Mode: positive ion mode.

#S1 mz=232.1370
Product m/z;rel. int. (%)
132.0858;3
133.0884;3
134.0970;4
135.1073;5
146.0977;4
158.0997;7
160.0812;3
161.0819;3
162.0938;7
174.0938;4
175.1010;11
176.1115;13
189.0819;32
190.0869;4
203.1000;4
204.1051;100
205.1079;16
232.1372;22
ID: Precursor loses C2H4 to 204.1051. Candidate ion formulas, none certain: C11H22NO2S+ (score 0.71, explains 52%). Top candidate: [M+H]+ of C11H21NO2S. Under C11H22NO2S+: assigned ions: 204.1051 C9H18NO2S+, 176.1115 C8H18NOS+, 158.0997 C8H16NS+. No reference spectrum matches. tR 5.3 min.

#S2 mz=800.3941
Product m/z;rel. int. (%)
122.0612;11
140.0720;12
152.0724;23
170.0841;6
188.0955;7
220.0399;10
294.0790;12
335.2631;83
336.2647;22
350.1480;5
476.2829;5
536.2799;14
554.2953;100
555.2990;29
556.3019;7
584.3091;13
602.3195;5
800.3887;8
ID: By mass alone: 140.0720 C7H10NO2+, 122.0612 C7H8NO+. No confident formula. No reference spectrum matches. tR 6.2 min.

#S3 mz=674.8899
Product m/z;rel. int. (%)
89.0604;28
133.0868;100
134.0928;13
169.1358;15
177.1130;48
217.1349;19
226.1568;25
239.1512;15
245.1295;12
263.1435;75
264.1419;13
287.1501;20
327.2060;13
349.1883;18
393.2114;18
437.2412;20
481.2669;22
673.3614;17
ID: By mass alone: 133.0868 C6H13O3+, 89.0604 C4H9O2+. No confident formula. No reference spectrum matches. tR 4.5 min.

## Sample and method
Source given for the study: food metagenome
Acquired on: maXis
Study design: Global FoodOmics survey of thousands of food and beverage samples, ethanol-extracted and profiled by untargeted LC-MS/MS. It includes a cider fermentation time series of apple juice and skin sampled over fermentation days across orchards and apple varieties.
Run details: extract: ethanol-water; material: food; method: C18 reverse phase, positive ESI, maXis Impact HD
Data set: GFOP - Food - Plate1-26;28
Repository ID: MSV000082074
